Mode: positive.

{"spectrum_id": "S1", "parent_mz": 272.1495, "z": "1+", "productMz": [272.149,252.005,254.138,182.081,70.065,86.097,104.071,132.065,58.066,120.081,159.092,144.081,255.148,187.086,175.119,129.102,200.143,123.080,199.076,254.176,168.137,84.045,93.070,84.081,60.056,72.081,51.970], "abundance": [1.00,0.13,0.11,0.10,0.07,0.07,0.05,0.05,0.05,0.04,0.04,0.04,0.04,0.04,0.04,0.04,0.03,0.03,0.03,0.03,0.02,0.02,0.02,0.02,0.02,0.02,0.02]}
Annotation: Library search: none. No formula scored well. Mass differences fit H2O to 254.138. Small ions: 159.092 C10H11N2+, 132.065 C5H10NO3+, 129.102 C6H13N2O+, 123.080 C8H11O+, 120.081 C8H10N+, 104.071 C4H10NO2+, 93.070 C7H9+, 86.097 C5H12N+, 84.081 C5H10N+, 84.045 C4H6NO+, 72.081 C4H10N+, 70.065 C4H8N+. Commonly read as 159.092 (tryptophan immonium), 120.081 (phenylalanine immonium), 86.097 (leucine or isoleucine immonium), though other structures fit. Retention time: 2.6 min.

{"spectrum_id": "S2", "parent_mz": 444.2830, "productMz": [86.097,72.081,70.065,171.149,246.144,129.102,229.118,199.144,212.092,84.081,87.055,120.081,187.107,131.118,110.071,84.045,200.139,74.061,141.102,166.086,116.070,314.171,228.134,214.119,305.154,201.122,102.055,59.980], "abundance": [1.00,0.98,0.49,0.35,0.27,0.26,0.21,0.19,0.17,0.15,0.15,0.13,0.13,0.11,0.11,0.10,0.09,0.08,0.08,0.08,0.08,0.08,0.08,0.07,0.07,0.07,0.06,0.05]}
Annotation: Likely formula C20H37N5O6 ([M+H]+, ion C20H38N5O6+). Estimated probability 0.89. Retention time: 2.6 min.
Candidates for C20H37N5O6 [M+H]+, with the chance of each: CC(NC(=O)C(NC(=O)C(N)C(C)C)C(C)C)C(=O)NCC(=O)NC(C(=O)O)C(C)C (in silico) 17% | other 83%
Fragment ions: m/z 70.065 C4H8N+ | m/z 72.081 C4H10N+ | m/z 74.061 C3H8NO+ | m/z 84.045 C4H6NO+ | m/z 84.081 C5H10N+ | m/z 86.097 C5H12N+ | m/z 87.055 C3H7N2O+ | m/z 102.055 C4H8NO2+ | m/z 110.071 C5H8N3+ | m/z 116.070 C5H10NO2+ | m/z 120.081 C8H10N+ | m/z 129.102 C6H13N2O+ | m/z 131.118 C6H15N2O+ | m/z 141.102 C7H13N2O+ | m/z 166.086 C9H12NO2+ | m/z 171.149 C9H19N2O+ | m/z 187.107 C8H15N2O3+ | m/z 199.144 C10H19N2O2+ | m/z 200.139 C9H18N3O2+ | m/z 214.119 C9H16N3O3+ | m/z 228.134 C10H18N3O3+ | m/z 229.118 C10H17N2O4+ | m/z 246.144 C10H20N3O4+ | m/z 314.171 C14H24N3O5+

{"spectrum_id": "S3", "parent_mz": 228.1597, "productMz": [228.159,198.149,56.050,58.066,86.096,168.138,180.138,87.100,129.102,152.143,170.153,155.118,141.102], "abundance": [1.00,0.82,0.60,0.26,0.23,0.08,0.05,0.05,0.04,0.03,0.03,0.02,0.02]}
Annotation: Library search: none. No formula scored well. Mass differences fit CH2O to 198.149. Small ions: 168.138 C10H18NO+, 86.096 C5H12N+, 58.066 C3H8N+. Commonly read as 86.096 (leucine or isoleucine immonium), though other structures fit. Retention time: 2.6 min.

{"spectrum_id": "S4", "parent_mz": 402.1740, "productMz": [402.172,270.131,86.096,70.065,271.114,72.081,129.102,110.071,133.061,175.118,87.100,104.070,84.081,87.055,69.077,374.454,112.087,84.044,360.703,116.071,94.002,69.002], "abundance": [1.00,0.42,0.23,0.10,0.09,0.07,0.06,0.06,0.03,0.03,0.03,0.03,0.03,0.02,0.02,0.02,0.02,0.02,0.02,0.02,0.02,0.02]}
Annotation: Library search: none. No formula scored well. Mass differences fit C5H8O4 to 270.131. Small ions: 129.102 C6H13N2O+, 110.071 C5H8N3+, 104.070 C4H10NO2+, 87.055 C3H7N2O+, 86.096 C5H12N+, 84.081 C5H10N+, 84.044 C4H6NO+, 72.081 C4H10N+, 70.065 C4H8N+. Commonly read as 86.096 (leucine or isoleucine immonium), 70.065 (proline immonium), though other structures fit. Retention time: 2.7 min.

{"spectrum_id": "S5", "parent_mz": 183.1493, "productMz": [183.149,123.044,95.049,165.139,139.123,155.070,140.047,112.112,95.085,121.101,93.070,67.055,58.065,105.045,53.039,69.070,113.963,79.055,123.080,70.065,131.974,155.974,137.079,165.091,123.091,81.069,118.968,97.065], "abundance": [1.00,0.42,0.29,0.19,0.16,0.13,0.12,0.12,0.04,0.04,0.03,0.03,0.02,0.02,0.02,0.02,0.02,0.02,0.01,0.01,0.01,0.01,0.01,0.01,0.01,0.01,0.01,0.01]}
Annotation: Tentative composition C10H19N2O+. A better scan would help confirm this. Estimated probability 0.86. Retention time: 2.7 min.
Fragment ions: m/z 53.039 C4H5+ | m/z 58.065 C3H8N+ | m/z 67.055 C5H7+ | m/z 69.070 C5H9+ | m/z 93.070 C7H9+ | m/z 95.049 C6H7O+ | m/z 95.085 C7H11+ | m/z 112.112 C7H14N+ | m/z 121.101 C9H13+ | m/z 139.123 C8H15N2+ | m/z 165.139 C10H17N2+ | m/z 183.149 C10H19N2O+ (precursor)

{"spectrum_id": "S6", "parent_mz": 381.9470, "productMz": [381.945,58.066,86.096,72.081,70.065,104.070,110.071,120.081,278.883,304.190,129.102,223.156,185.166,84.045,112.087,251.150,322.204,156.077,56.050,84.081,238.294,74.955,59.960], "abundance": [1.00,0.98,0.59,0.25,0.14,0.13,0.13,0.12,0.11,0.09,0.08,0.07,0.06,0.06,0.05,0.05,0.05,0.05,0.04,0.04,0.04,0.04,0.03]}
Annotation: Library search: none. No formula scored well. Small ions: 129.102 C6H13N2O+, 120.081 C8H10N+, 112.087 C5H10N3+, 110.071 C5H8N3+, 104.070 C4H10NO2+, 86.096 C5H12N+, 84.045 C4H6NO+, 72.081 C4H10N+, 70.065 C4H8N+, 58.066 C3H8N+. Commonly read as 86.096 (leucine or isoleucine immonium), though other structures fit. Retention time: 2.9 min.

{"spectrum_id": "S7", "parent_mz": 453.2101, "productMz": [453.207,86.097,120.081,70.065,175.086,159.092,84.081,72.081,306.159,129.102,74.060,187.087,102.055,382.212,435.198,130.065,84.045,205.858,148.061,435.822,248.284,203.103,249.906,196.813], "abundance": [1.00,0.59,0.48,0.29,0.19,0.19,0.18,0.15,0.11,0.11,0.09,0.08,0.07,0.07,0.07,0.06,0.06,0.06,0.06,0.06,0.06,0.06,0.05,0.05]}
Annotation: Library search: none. No formula scored well. Small ions: 159.092 C10H11N2+, 130.065 C9H8N+, 129.102 C6H13N2O+, 120.081 C8H10N+, 102.055 C4H8NO2+, 86.097 C5H12N+, 84.081 C5H10N+, 84.045 C4H6NO+, 74.060 C3H8NO+, 72.081 C4H10N+, 70.065 C4H8N+. Commonly read as 159.092 (tryptophan immonium), 120.081 (phenylalanine immonium), 86.097 (leucine or isoleucine immonium), though other structures fit. Retention time: 2.9 min.

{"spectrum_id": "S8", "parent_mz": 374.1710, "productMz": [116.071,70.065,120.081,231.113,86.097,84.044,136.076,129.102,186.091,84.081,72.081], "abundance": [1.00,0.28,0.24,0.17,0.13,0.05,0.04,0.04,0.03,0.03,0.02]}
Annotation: [M+H]+ of C19H23N3O5; a weak lead is O=C1CCC(C(=O)NC(Cc2ccccc2)C(=O)N2CCCC2C(=O)O)N1 or something close to it. Estimated probability 0.61. Retention time: 3.0 min.
Candidates, with the chance of each: O=C1CCC(C(=O)NC(Cc2ccccc2)C(=O)N2CCCC2C(=O)O)N1 as [M+H]+ 61% | Glu-Phe-Pro, NC(CCC(=O)O)C(=O)NC(Cc1ccccc1)C(=O)N1CCCC1C(=O)O as [M+H-H2O]+ 8% | other 31%
Fragment ions: m/z 70.065 C4H8N+ | m/z 84.044 C4H6NO+ | m/z 86.097 C5H12N+ | m/z 116.071 C5H10NO2+ | m/z 120.081 C8H10N+ | m/z 136.076 C8H10NO+ | m/z 231.113 C13H15N2O2+

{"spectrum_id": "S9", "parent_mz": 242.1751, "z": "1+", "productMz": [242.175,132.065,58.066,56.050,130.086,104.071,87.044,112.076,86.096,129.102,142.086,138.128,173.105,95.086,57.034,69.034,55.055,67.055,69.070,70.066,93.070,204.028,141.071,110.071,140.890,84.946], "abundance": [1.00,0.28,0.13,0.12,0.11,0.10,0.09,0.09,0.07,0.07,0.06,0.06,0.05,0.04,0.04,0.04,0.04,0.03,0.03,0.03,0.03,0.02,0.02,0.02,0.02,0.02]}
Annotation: Tentative composition C13H24NO3+. A better scan would help confirm this. Estimated probability 0.88. Retention time: 3.1 min.
Fragment ions: m/z 55.055 C4H7+ | m/z 56.050 C3H6N+ | m/z 57.034 C3H5O+ | m/z 58.066 C3H8N+ | m/z 67.055 C5H7+ | m/z 69.034 C4H5O+ | m/z 69.070 C5H9+ | m/z 70.066 C4H8N+ | m/z 86.096 C5H12N+ | m/z 87.044 C4H7O2+ | m/z 93.070 C7H9+ | m/z 95.086 C7H11+ | m/z 104.071 C4H10NO2+ | m/z 112.076 C6H10NO+ | m/z 130.086 C6H12NO2+ | m/z 132.065 C5H10NO3+ | m/z 138.128 C9H16N+ | m/z 142.086 C7H12NO2+ | m/z 242.175 C13H24NO3+ (precursor)

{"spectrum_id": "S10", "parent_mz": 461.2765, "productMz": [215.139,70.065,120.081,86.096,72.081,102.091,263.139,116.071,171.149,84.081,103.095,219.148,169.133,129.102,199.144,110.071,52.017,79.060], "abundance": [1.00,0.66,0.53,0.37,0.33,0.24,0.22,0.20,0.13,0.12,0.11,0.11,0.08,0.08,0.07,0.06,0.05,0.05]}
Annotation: Likely formula C24H36N4O5 ([M+H]+, ion C24H37N4O5+). A better scan would help confirm this. Estimated probability 0.88. Retention time: 3.1 min.
Candidates for C24H36N4O5 [M+H]+, with the chance of each: CC(C)C(NC(=O)C(N)Cc1ccccc1)C(=O)NC(C(=O)N1CCCC1C(=O)O)C(C)C (in silico) 11% | CC(C)C(N)C(=O)NC(Cc1ccccc1)C(=O)NC(C(=O)N1CCCC1C(=O)O)C(C)C (in silico) 3% | other 86%
Fragment ions: m/z 70.065 C4H8N+ | m/z 72.081 C4H10N+ | m/z 84.081 C5H10N+ | m/z 86.096 C5H12N+ | m/z 102.091 C5H12NO+ | m/z 110.071 C5H8N3+ | m/z 116.071 C5H10NO2+ | m/z 120.081 C8H10N+ | m/z 129.102 C6H13N2O+ | m/z 169.133 C9H17N2O+ | m/z 171.149 C9H19N2O+ | m/z 199.144 C10H19N2O2+ | m/z 215.139 C10H19N2O3+ | m/z 219.148 C13H19N2O+ | m/z 263.139 C14H19N2O3+

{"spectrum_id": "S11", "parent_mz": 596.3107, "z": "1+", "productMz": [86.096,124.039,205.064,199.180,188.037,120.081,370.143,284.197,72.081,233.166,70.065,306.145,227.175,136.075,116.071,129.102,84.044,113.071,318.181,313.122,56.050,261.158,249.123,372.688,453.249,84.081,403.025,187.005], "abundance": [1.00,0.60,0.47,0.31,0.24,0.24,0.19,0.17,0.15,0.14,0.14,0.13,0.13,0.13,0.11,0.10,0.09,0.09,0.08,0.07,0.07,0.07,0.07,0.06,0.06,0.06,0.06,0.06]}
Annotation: Tentative composition C28H46N5O7S+. Estimated probability 0.55. Retention time: 3.1 min.
Fragment ions: m/z 56.050 C3H6N+ | m/z 70.065 C4H8N+ | m/z 72.081 C4H10N+ | m/z 84.044 C4H6NO+ | m/z 84.081 C5H10N+ | m/z 86.096 C5H12N+ | m/z 113.071 C5H9N2O+ | m/z 116.071 C5H10NO2+ | m/z 120.081 C8H10N+ | m/z 124.039 C6H6NO2+ | m/z 129.102 C6H13N2O+ | m/z 136.075 C8H10NO+ | m/z 187.005 C7H7O4S+ | m/z 188.037 C7H10NO3S+ | m/z 199.180 C11H23N2O+ | m/z 227.175 C12H23N2O2+ | m/z 233.166 C14H21N2O+ | m/z 249.123 C13H17N2O3+ | m/z 284.197 C14H26N3O3+ | m/z 306.145 C15H20N3O4+ | m/z 318.181 C17H24N3O3+ | m/z 370.143 C16H24N3O5S+ | m/z 453.249 C25H33N4O4+

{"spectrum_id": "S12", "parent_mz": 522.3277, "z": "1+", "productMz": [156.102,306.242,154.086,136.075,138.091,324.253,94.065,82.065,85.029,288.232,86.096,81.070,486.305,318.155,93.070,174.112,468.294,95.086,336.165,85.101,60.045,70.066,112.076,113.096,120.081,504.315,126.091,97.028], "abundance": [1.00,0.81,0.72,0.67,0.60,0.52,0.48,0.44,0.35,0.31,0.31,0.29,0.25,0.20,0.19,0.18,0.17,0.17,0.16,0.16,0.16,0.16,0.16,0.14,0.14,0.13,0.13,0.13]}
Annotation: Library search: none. No formula scored well. Small ions: 174.112 C8H16NO3+, 156.102 C8H14NO2+, 154.086 C8H12NO2+, 138.091 C8H12NO+, 136.075 C8H10NO+, 126.091 C7H12NO+, 120.081 C8H10N+, 113.096 C7H13O+, 112.076 C6H10NO+, 97.028 C5H5O2+, 95.086 C7H11+, 94.065 C6H8N+, 93.070 C7H9+, 86.096 C5H12N+, 85.101 C6H13+, 85.029 C4H5O2+, 82.065 C5H8N+, 81.070 C6H9+, 70.066 C4H8N+, 60.045 C2H6NO+. Commonly read as 136.075 (tyrosine immonium), 86.096 (leucine or isoleucine immonium), 70.066 (proline immonium), though other structures fit. Retention time: 3.2 min.

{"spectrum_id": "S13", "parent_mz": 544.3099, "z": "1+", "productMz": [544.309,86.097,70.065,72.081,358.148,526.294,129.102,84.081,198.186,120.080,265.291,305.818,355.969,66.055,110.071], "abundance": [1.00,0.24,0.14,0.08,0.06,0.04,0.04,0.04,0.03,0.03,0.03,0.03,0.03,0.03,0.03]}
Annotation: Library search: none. No formula scored well. Small ions: 129.102 C6H13N2O+, 120.080 C8H10N+, 110.071 C5H8N3+, 86.097 C5H12N+, 84.081 C5H10N+, 72.081 C4H10N+, 70.065 C4H8N+. Commonly read as 86.097 (leucine or isoleucine immonium), 84.081 (lysine or pipecolate immonium), 70.065 (proline immonium), though other structures fit. Retention time: 3.2 min.

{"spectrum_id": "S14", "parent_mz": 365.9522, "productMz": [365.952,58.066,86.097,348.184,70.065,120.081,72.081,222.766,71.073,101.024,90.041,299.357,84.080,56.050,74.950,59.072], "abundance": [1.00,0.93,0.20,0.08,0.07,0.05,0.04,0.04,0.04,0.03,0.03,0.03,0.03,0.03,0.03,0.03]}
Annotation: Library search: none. No formula scored well. Small ions: 120.081 C8H10N+, 86.097 C5H12N+, 70.065 C4H8N+, 58.066 C3H8N+. Commonly read as 86.097 (leucine or isoleucine immonium), though other structures fit. Retention time: 3.2 min.

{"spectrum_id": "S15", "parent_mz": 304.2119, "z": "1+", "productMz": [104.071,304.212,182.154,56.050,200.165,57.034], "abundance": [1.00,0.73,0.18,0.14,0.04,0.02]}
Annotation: Tentative composition C15H30NO5+. Estimated probability 0.67. Retention time: 3.3 min.
Fragment ions: m/z 56.050 C3H6N+ | m/z 104.071 C4H10NO2+ | m/z 182.154 C11H20NO+ | m/z 200.165 C11H22NO2+ | m/z 304.212 C15H30NO5+ (precursor)

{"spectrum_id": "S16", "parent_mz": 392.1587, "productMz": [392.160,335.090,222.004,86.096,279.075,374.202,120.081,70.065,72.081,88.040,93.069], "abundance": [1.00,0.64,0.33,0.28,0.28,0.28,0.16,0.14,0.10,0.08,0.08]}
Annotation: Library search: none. No formula scored well. Small ions: 120.081 C8H10N+, 86.096 C5H12N+, 72.081 C4H10N+, 70.065 C4H8N+. Commonly read as 120.081 (phenylalanine immonium), 86.096 (leucine or isoleucine immonium), 70.065 (proline immonium), though other structures fit. Retention time: 3.6 min.

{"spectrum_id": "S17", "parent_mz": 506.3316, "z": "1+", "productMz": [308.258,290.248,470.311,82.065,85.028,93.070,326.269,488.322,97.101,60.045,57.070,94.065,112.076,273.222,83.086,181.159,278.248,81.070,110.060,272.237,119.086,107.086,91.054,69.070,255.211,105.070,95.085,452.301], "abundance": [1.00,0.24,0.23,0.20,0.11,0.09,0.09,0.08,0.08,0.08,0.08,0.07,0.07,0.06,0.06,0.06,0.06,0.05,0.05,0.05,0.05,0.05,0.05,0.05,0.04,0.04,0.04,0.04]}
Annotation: Likely formula C25H47NO9 ([M+H]+, ion C25H48NO9+). Estimated probability 0.90. Retention time: 3.7 min.
Fragment ions: m/z 57.070 C4H9+ | m/z 60.045 C2H6NO+ | m/z 69.070 C5H9+ | m/z 81.070 C6H9+ | m/z 82.065 C5H8N+ | m/z 83.086 C6H11+ | m/z 85.028 C4H5O2+ | m/z 91.054 C7H7+ | m/z 93.070 C7H9+ | m/z 94.065 C6H8N+ | m/z 95.085 C7H11+ | m/z 97.101 C7H13+ | m/z 105.070 C8H9+ | m/z 107.086 C8H11+ | m/z 110.060 C6H8NO+ | m/z 112.076 C6H10NO+ | m/z 119.086 C9H11+ | m/z 181.159 C12H21O+ | m/z 255.211 C19H27+ | m/z 272.237 C19H30N+ | m/z 273.222 C19H29O+ | m/z 278.248 C18H32NO+ | m/z 308.258 C19H34NO2+ | m/z 326.269 C19H36NO3+ | m/z 452.301 C25H42NO6+ | m/z 470.311 C25H44NO7+ | m/z 488.322 C25H46NO8+

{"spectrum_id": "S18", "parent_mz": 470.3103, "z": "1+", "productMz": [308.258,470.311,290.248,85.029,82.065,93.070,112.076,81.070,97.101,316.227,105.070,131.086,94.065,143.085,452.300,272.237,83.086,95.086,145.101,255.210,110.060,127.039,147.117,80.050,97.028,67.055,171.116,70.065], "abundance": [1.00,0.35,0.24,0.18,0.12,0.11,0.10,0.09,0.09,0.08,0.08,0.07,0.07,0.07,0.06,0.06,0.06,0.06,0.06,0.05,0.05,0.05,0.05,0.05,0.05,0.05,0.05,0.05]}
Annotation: Tentative composition C25H44NO7+. Estimated probability 0.53. Retention time: 3.7 min.
Fragment ions: m/z 67.055 C5H7+ | m/z 70.065 C4H8N+ | m/z 80.050 C5H6N+ | m/z 81.070 C6H9+ | m/z 82.065 C5H8N+ | m/z 83.086 C6H11+ | m/z 85.029 C4H5O2+ | m/z 93.070 C7H9+ | m/z 94.065 C6H8N+ | m/z 95.086 C7H11+ | m/z 97.028 C5H5O2+ | m/z 97.101 C7H13+ | m/z 105.070 C8H9+ | m/z 110.060 C6H8NO+ | m/z 112.076 C6H10NO+ | m/z 127.039 C6H7O3+ | m/z 131.086 C10H11+ | m/z 143.085 C11H11+ | m/z 145.101 C11H13+ | m/z 147.117 C11H15+ | m/z 171.116 C13H15+ | m/z 255.210 C19H27+ | m/z 272.237 C19H30N+ | m/z 290.248 C19H32NO+ | m/z 308.258 C19H34NO2+ | m/z 452.300 C25H42NO6+ | m/z 470.311 C25H44NO7+ (precursor)

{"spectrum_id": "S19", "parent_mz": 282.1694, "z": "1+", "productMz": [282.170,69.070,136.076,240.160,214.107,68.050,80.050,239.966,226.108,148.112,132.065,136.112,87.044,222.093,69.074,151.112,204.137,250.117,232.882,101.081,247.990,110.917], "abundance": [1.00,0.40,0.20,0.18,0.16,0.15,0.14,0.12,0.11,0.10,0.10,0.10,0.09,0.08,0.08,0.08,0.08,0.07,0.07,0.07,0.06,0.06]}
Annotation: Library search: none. No formula scored well. Mass differences fit C2H2O to 240.160, C4H8 to 226.108, C5H8 to 214.107, C6H10O4 to 136.112. Small ions: 151.112 C10H15O+, 136.112 C9H14N+, 136.076 C8H10NO+, 132.065 C5H10NO3+, 87.044 C4H7O2+, 80.050 C5H6N+, 68.050 C4H6N+. Commonly read as 136.076 (tyrosine immonium), though other structures fit. Retention time: 3.8 min.

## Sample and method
Source given for the study: environmental samples
Instrument: Q Exactive
Sample: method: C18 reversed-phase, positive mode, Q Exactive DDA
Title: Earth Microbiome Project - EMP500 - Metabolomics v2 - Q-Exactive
